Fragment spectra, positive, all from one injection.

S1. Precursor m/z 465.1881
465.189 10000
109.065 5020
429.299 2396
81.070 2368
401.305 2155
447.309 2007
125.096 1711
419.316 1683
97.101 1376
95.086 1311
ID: Tentative composition C25H30NaO7+. This ion alone may not settle the call. Elutes at 6.2 min.

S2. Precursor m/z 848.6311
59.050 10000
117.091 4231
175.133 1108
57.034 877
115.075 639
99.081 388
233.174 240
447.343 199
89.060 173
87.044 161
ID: Fragment formulas: 117.091 C6H13O2+, 59.050 C3H7O+. [M+NH4]+ of C42H86O15, probably CC(O)COC(C)COC(C)COC(C)COC(C)COC(C)COC(C)COC(C)COC(C)COC(C)COC(C)COC(C)COC(C)COC(C)CO. Likely class: Organooxygen compounds. Elutes at 6.4 min.
Structure candidates for C42H86O15 [M+NH4]+, most likely first: CC(O)COC(C)COC(C)COC(C)COC(C)COC(C)COC(C)COC(C)COC(C)COC(C)COC(C)COC(C)COC(C)COC(C)CO, p=78% | other, p=22%

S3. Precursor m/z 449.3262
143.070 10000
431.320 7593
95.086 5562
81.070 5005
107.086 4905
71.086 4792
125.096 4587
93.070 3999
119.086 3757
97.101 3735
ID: Tentative composition C27H45O5+. Elutes at 6.0 min.

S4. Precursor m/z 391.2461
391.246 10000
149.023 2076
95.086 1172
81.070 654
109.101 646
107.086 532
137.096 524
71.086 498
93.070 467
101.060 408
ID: Candidate ion formulas, none certain: C23H35O5+ (79% of fragment height). Low-mass fragments fit 137.096 C9H13O+, 109.101 C8H13+, 107.086 C8H11+, 95.086 C7H11+, 81.070 C6H9+. Elutes at 6.1 min.

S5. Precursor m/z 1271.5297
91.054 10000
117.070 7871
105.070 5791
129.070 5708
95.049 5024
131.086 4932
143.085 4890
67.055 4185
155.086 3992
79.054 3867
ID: Low-mass fragments fit 129.070 C10H9+, 117.070 C9H9+, 105.070 C8H9+, 95.049 C6H7O+, 91.054 C7H7+. Elutes at 6.1 min.

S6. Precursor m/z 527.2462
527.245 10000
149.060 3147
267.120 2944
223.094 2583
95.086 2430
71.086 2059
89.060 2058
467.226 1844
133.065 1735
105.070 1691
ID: Candidate ion formulas, none certain: C24H40NaO11+ (100% of fragment height). Precursor loses C2H4O2 to 467.226. Low-mass fragments fit 105.070 C8H9+, 95.086 C7H11+, 89.060 C4H9O2+, 71.086 C5H11+. Elutes at 6.3 min.

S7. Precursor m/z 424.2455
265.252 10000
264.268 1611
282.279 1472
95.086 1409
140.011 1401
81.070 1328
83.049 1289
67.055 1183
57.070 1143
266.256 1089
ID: Candidate ion formulas, none certain: C19H39NO7P+ (96% of fragment height). The first would be C19H38NO7P as [M+H]+. If C19H39NO7P+: assigned ions: 282.279 C18H36NO+, 265.252 C18H33O+, 264.268 C18H34N+. Elutes at 6.1 min.

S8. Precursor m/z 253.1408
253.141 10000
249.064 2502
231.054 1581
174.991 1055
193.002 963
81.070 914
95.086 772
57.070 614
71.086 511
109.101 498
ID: Tentative composition C12H22NaO4+. This scan alone may not settle the call. Elutes at 6.1 min.

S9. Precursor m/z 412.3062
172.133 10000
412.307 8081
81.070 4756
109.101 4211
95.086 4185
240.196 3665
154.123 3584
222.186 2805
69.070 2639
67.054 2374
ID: Candidate ion formulas, none certain: C23H42NO5+ (92% of fragment height). If C23H42NO5+: fragments: 172.133 C9H18NO2+, 81.070 C6H9+. Elutes at 6.3 min.

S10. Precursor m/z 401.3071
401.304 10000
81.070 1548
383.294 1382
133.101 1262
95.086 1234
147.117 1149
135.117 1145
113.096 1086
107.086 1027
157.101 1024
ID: Low-mass fragments fit 147.117 C11H15+, 135.117 C10H15+, 133.101 C10H13+, 95.086 C7H11+, 81.070 C6H9+. Elutes at 6.3 min.

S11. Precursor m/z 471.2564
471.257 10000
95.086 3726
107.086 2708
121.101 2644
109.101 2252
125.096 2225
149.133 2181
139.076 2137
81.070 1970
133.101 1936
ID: Candidate ion formulas, none certain: C28H39O4S+ (92% of fragment height). Low-mass fragments fit 125.096 C8H13O+, 121.101 C9H13+, 109.101 C8H13+, 107.086 C8H11+, 95.086 C7H11+. Elutes at 6.1 min.

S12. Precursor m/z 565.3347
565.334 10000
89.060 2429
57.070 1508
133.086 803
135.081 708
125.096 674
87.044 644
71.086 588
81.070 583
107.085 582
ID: Candidate ion formulas, none certain: C31H49O9+ (83% of fragment height). Low-mass fragments fit 135.081 C9H11O+, 133.086 C6H13O3+, 125.096 C8H13O+, 89.060 C4H9O2+, 57.070 C4H9+. Elutes at 6.3 min.

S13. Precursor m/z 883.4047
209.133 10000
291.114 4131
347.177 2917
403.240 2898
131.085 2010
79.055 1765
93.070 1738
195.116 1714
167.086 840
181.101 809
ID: Low-mass fragments fit 131.085 C10H11+, 93.070 C7H9+, 79.055 C6H7+. Elutes at 6.3 min.

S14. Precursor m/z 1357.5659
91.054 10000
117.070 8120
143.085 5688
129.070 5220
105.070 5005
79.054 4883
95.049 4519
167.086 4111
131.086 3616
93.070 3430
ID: Low-mass fragments fit 143.085 C11H11+, 129.070 C10H9+, 117.070 C9H9+, 105.070 C8H9+, 91.054 C7H7+. Elutes at 6.2 min.

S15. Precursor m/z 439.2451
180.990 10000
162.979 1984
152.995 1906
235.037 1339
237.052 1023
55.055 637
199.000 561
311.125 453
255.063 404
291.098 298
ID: Fragments: 180.990 C4H6O6P+, 162.979 C4H4O5P+, 152.995 C3H6O5P+. Likely formula C20H39O8P ([M+H]+, ion C20H40O8P+). Elutes at 6.1 min.
Structure candidates for C20H39O8P [M+H]+, most likely first: CCCCOC(=O)C(CC(=O)OCCCCO)P(=O)(OCCCC)OCCCC (in silico), p=12% | CCCCOC(=O)C(CC(=O)OCC(O)CC)P(=O)(OCCCC)OCCCC (in silico), p=3% | other, p=85%

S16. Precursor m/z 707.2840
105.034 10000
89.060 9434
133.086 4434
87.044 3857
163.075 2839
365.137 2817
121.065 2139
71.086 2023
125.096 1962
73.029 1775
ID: Tentative composition C40H44NaO10+. This ion alone may not settle the call. Elutes at 6.4 min.

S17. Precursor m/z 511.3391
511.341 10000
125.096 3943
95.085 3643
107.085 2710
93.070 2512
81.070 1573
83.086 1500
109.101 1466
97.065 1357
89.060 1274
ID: Assigned ions: 125.096 C8H13O+, 107.085 C8H11+, 95.085 C7H11+, 93.070 C7H9+, 83.086 C6H11+, 81.070 C6H9+. Tentative composition C30H48NaO5+. Elutes at 6.0 min.

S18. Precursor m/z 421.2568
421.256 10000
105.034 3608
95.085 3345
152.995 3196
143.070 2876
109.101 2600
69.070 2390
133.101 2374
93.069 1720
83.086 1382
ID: Tentative composition C22H38NaO6+. This ion alone may not settle the call. Elutes at 6.4 min.

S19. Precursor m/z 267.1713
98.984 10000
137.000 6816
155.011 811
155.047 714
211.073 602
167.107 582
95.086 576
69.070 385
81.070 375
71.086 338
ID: Fragment formulas: 155.047 C4H12O4P+, 98.984 H4O4P+, 95.086 C7H11+. Tentatively Tributyl phosphate, CCCCOP(=O)(OCCCC)OCCCC (C12H27O4P, [M+H]+). Elutes at 6.2 min.
Structure candidates for C12H27O4P [M+H]+, most likely first: Tributyl phosphate, CCCCOP(=O)(OCCCC)OCCCC, p=55% | Triisobutyl phosphate, CC(C)COP(=O)(OCC(C)C)OCC(C)C, p=5% | other, p=40%

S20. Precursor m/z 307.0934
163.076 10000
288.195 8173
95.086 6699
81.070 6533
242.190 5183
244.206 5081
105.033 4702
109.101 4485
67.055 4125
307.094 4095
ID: Likely formula C17H16O4 ([M+Na]+, ion C17H16NaO4+). This scan alone may not settle the call. Elutes at 6.3 min.
Structure candidates for C17H16O4 [M+Na]+, most likely first: CC(COC(=O)c1ccccc1)OC(=O)c1ccccc1, p=38% | 3-benzoyloxypropyl benzoate, O=C(OCCCOC(=O)c1ccccc1)c1ccccc1, p=11% | other, p=51%

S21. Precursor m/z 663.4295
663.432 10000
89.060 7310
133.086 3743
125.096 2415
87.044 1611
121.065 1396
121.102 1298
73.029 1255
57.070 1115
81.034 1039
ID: Low-mass fragments fit 133.086 C6H13O3+, 125.096 C8H13O+, 121.065 C8H9O+, 89.060 C4H9O2+, 87.044 C4H7O2+. Elutes at 6.1 min.

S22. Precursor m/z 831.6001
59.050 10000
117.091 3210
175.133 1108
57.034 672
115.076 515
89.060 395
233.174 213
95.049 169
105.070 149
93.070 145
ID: Fragment formulas: 175.133 C9H19O3+, 117.091 C6H13O2+, 59.050 C3H7O+, 57.034 C3H5O+. [M+H]+ of C42H86O15, probably CC(O)COC(C)COC(C)COC(C)COC(C)COC(C)COC(C)COC(C)COC(C)COC(C)COC(C)COC(C)COC(C)COC(C)CO. Elutes at 6.4 min.
Structure candidates for C42H86O15 [M+H]+, most likely first: CC(O)COC(C)COC(C)COC(C)COC(C)COC(C)COC(C)COC(C)COC(C)COC(C)COC(C)COC(C)COC(C)COC(C)CO, p=79% | other, p=21%

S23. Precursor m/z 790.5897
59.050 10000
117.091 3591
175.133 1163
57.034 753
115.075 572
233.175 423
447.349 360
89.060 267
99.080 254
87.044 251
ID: Assigned ions: 233.175 C12H25O4+, 175.133 C9H19O3+, 117.091 C6H13O2+, 115.075 C6H11O2+, 59.050 C3H7O+, 57.034 C3H5O+. [M+NH4]+ of C39H80O14, probably CC(O)COC(C)COC(C)COC(C)COC(C)COC(C)COC(C)COC(C)COC(C)COC(C)COC(C)COC(C)COC(C)CO. Likely class: Organooxygen compounds. Elutes at 6.2 min.
Structure candidates for C39H80O14 [M+NH4]+, most likely first: CC(O)COC(C)COC(C)COC(C)COC(C)COC(C)COC(C)COC(C)COC(C)COC(C)COC(C)COC(C)COC(C)CO, p=77% | other, p=23%

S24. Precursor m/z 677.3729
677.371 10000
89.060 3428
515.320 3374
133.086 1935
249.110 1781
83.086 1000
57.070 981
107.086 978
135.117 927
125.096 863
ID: Candidate ion formulas, none certain: C33H57O14+ (86% of fragment height); C31H58NaO14+ (93% of fragment height). The first would be C33H56O14 as [M+H]+. If C33H57O14+: peaks explained: 515.320 C27H47O9+, 133.086 C6H13O3+, 107.086 C8H11+, 89.060 C4H9O2+, 83.086 C6H11+, 57.070 C4H9+. Precursor loses C6H10O5 to 515.320. Elutes at 6.2 min.

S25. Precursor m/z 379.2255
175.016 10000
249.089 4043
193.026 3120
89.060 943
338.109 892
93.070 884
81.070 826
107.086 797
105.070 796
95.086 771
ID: Low-mass fragments fit 107.086 C8H11+, 105.070 C8H9+, 93.070 C7H9+, 89.060 C4H9O2+, 81.070 C6H9+. Elutes at 6.1 min.

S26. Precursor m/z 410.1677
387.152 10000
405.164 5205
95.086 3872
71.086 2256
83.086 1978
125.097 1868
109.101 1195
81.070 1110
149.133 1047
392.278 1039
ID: Low-mass fragments fit 125.097 C8H13O+, 109.101 C8H13+, 95.086 C7H11+, 83.086 C6H11+, 71.086 C5H11+. Elutes at 6.2 min.

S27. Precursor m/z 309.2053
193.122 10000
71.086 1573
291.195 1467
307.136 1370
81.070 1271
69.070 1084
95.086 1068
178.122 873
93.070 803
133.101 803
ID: Main product ions: 291.195 C18H27O3+, 193.122 C12H17O2+, 95.086 C7H11+, 81.070 C6H9+, 71.086 C5H11+, 69.070 C5H9+. A weak lead: FA 18:4;O2, C18H28O4, [M+H]+. Elutes at 6.2 min.

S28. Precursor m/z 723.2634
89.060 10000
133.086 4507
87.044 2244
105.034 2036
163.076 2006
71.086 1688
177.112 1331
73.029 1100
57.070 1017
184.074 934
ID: Candidate ion formulas, none certain: C38H43O14+ (92% of fragment height). The first would be C38H42O14 as [M+H]+. Low-mass fragments fit 133.086 C6H13O3+, 89.060 C4H9O2+, 87.044 C4H7O2+, 73.029 C3H5O2+, 71.086 C5H11+. Elutes at 6.4 min.

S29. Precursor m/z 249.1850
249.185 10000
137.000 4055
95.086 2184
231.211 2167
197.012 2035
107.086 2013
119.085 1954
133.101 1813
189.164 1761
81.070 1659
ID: Main product ions: 189.164 C14H21+, 133.101 C10H13+, 119.085 C9H11+, 107.086 C8H11+, 95.086 C7H11+, 81.070 C6H9+. The ion is C16H25O2+. Elutes at 6.2 min.

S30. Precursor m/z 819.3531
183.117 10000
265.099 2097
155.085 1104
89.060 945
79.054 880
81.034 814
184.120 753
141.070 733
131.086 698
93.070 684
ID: Low-mass fragments fit 155.085 C12H11+, 141.070 C11H9+, 89.060 C4H9O2+, 81.034 C5H5O+, 79.054 C6H7+. Elutes at 6.1 min.

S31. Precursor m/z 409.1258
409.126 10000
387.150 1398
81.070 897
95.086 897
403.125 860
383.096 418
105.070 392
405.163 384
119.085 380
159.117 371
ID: Tentative composition C21H22NaO7+. This scan alone may not settle the call. Elutes at 6.2 min.

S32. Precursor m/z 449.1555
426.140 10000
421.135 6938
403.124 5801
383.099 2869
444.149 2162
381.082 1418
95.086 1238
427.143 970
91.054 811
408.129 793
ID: Low-mass fragments fit 95.086 C7H11+, 91.054 C7H7+. Elutes at 6.1 min.

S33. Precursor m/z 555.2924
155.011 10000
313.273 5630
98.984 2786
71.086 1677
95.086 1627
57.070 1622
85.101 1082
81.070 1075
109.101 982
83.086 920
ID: Peaks explained: 313.273 C19H37O3+, 155.011 C3H8O5P+. Likely the lipid LPI 16:0 (C25H49O12P, [M+H-H2O]+). Elutes at 6.1 min.

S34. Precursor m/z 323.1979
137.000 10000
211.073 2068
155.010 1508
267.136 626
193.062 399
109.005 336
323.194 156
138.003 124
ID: Assigned ions: 267.136 C11H24O5P+, 211.073 C7H16O5P+, 155.010 C3H8O5P+, 137.000 C3H6O4P+. [M+H]+ of C15H31O5P, probably butyl 3-dibutoxyphosphorylpropanoate, CCCCOC(=O)CCP(=O)(OCCCC)OCCCC. Likely class: Organic phosphonic acids and derivatives. Elutes at 6.2 min.
Structure candidates for C15H31O5P [M+H]+, most likely first: butyl 3-dibutoxyphosphorylpropanoate, CCCCOC(=O)CCP(=O)(OCCCC)OCCCC, p=73% | other, p=27%

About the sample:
Mass spectrometer: Q Exactive
Study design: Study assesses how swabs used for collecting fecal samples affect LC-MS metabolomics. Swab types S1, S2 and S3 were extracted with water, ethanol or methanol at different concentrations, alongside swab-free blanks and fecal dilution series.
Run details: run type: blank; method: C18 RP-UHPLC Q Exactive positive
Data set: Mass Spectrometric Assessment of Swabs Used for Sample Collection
Tags: Swab, metabolomics, GNPS, feces
